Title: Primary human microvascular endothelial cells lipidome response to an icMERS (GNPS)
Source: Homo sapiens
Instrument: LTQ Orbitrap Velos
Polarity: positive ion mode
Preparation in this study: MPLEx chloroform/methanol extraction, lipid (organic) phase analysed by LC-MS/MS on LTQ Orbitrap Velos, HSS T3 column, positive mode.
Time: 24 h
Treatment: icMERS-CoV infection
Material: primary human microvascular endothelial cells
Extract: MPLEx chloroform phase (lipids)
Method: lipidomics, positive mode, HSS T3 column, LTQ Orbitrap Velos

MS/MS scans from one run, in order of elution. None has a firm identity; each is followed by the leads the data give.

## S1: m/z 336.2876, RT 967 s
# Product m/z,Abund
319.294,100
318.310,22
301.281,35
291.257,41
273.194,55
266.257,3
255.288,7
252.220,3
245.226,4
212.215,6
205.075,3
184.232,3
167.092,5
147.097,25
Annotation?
Best ion formula, uncertain: C21H38NO2+. Much of the strong signal is not assigned to this ion.

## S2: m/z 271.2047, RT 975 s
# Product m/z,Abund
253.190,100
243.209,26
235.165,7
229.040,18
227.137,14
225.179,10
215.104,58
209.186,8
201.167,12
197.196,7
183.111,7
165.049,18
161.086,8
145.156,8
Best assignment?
Best ion formula, uncertain: C19H27O+. Another ion of the same compound would help confirm this. Much of the strong signal is not assigned to this ion.

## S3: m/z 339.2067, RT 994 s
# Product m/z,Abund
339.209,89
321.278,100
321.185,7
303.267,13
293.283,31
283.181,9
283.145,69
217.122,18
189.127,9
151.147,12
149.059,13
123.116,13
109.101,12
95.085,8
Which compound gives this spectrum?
Precursor loses C4H8 to 283.145. Small ions: 151.147 C11H19+, 123.116 C9H15+, 109.101 C8H13+, 95.085 C7H11+.

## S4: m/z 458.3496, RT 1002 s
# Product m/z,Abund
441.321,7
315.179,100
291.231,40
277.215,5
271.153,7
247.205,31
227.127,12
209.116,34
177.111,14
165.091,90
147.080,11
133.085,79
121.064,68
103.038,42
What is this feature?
Small ions: 133.085 C6H13O3+, 121.064 C8H9O+, 103.038 C4H7O3+.

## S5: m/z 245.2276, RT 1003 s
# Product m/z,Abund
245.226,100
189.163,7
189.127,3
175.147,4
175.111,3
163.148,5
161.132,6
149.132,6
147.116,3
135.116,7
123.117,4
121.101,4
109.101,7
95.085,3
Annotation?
Possibly a dimer of the ion at 123.117. Small ions: 163.148 C12H19+, 161.132 C12H17+, 149.132 C11H17+, 147.116 C11H15+, 135.116 C10H15+, 123.117 C9H15+, 121.101 C9H13+, 109.101 C8H13+, 95.085 C7H11+.

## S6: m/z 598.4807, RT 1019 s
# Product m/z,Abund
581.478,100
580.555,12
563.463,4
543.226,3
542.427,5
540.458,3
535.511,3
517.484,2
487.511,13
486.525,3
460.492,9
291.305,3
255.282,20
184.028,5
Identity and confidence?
Best ion formula, uncertain: C38H64NO4+. Confidence 0.59.
Peak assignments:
  m/z 581.478 C38H63NO3+•

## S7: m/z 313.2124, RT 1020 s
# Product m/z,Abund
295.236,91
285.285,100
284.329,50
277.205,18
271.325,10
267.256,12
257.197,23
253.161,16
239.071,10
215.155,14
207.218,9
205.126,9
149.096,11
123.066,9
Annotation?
The ion is C19H30NaO2+. Another ion of the same compound would help confirm this. Much of the strong signal is not assigned to this ion.

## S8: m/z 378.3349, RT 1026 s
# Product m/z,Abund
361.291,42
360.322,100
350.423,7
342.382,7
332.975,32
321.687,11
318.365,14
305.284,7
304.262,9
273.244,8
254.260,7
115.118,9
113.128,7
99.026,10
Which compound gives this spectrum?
Best ion formula, uncertain: C24H44NO2+.

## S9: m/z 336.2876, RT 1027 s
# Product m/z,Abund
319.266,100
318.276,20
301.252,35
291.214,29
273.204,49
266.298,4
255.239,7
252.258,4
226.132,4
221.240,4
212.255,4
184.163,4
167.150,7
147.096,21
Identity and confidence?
Best ion formula, uncertain: C21H38NO2+.

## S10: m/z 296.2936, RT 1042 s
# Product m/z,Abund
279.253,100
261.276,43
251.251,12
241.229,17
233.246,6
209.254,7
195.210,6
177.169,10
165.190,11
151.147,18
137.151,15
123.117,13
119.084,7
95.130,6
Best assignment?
Best ion formula, uncertain: C19H38NO+.

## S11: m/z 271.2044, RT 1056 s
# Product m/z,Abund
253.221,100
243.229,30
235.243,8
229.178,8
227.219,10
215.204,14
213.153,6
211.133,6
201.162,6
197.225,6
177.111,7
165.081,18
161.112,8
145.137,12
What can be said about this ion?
Best ion formula, uncertain: C19H27O+. This scan alone may not settle the call. Much of the strong signal is not assigned to this ion.

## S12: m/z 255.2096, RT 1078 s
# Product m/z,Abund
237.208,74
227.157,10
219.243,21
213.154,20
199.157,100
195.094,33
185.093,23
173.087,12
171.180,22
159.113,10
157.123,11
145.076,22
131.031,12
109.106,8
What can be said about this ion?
Best ion formula, uncertain: C19H27+. Another ion of the same compound would help confirm this. Much of the strong signal is not assigned to this ion.

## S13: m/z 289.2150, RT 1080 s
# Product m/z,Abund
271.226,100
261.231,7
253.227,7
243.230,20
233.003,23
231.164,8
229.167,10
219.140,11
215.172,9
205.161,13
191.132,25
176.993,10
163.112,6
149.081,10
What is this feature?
The ion is C19H29O2+. This scan alone may not settle the call. Much of the strong signal is not assigned to this ion.

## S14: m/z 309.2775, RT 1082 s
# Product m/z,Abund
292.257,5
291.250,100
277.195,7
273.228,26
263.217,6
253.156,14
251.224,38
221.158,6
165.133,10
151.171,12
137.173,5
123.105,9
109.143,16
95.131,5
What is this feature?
The ion is C20H37O2+. This scan alone may not settle the call. Much of the strong signal is not assigned to this ion.

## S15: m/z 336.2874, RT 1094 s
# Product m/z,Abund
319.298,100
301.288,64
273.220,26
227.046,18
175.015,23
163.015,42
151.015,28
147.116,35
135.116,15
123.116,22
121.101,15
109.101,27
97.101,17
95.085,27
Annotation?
The ion is C21H38NO2+.

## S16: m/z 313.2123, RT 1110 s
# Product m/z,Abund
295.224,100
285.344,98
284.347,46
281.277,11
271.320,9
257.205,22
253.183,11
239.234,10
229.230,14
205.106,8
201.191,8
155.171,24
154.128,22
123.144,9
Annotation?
Best ion formula, uncertain: C19H30NaO2+. Another ion of the same compound would help confirm this.

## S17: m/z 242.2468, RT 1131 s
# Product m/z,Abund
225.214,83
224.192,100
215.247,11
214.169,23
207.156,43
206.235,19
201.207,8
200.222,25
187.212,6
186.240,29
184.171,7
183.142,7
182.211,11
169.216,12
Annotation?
Best ion formula, uncertain: C15H32NO+. Much of the strong signal is not assigned to this ion.

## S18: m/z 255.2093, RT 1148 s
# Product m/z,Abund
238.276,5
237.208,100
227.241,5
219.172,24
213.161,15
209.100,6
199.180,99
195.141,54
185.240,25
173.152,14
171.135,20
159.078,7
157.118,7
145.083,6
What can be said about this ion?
The ion is C19H27+. This scan alone may not settle the call. Much of the strong signal is not assigned to this ion.

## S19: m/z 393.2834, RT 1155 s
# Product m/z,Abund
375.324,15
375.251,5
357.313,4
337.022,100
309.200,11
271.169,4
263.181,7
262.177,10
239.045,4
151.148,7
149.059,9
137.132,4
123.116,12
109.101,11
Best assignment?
Small ions: 151.148 C11H19+, 123.116 C9H15+, 109.101 C8H13+.

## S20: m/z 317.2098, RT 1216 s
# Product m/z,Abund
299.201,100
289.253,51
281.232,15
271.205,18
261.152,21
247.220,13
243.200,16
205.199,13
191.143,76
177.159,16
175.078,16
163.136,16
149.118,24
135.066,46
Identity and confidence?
The ion is C20H29O3+.

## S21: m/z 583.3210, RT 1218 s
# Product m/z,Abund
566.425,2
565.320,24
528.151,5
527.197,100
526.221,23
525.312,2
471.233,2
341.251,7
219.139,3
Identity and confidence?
The ion is C32H48NaO8+. This scan alone may not settle the call. Much of the strong signal is not assigned to this ion.

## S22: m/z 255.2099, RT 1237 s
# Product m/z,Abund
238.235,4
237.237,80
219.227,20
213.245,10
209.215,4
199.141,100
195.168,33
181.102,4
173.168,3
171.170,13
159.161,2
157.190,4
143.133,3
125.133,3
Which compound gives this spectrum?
Best ion formula, uncertain: C19H27+. Another ion of the same compound would help confirm this. Much of the strong signal is not assigned to this ion.

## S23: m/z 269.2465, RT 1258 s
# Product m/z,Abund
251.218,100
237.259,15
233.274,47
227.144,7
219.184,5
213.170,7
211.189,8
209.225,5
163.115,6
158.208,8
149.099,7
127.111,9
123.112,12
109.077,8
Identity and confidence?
Best ion formula, uncertain: C17H33O2+. Much of the strong signal is not assigned to this ion.

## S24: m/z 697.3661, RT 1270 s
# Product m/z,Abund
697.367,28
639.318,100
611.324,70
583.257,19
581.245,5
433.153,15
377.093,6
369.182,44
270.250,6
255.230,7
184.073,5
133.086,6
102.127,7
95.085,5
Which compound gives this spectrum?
Small ions: 133.086 C6H13O3+, 102.127 C6H16N+, 95.085 C7H11+.

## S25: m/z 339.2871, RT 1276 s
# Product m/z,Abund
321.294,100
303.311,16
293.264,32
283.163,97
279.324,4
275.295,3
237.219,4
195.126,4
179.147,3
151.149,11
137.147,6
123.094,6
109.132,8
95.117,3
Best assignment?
Best ion formula, uncertain: C21H39O3+. This scan alone may not settle the call. Much of the strong signal is not assigned to this ion.

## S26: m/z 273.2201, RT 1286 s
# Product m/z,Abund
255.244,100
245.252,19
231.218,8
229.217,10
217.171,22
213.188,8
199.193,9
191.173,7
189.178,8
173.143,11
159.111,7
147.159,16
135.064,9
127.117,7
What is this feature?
Best ion formula, uncertain: C19H29O+. Another ion of the same compound would help confirm this. Much of the strong signal is not assigned to this ion.

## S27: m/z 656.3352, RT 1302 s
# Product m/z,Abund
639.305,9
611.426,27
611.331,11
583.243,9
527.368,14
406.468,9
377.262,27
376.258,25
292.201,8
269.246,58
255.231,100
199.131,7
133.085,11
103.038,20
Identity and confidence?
Small ions: 133.085 C6H13O3+, 103.038 C4H7O3+.

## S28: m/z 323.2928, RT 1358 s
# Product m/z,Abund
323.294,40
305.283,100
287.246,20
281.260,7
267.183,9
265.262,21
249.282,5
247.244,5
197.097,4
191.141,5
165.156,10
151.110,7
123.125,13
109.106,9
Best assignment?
Ion C21H39O2+, likely [M+H]+ of C21H38O2; structure open. Confidence 0.79.
Peak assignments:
  m/z 305.283 C21H37O+
  m/z 323.294 C21H39O2+ precursor

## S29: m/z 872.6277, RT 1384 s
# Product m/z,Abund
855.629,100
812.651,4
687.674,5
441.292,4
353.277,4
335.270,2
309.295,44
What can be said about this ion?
The ion is C44H90NO15+. This scan alone may not settle the call.
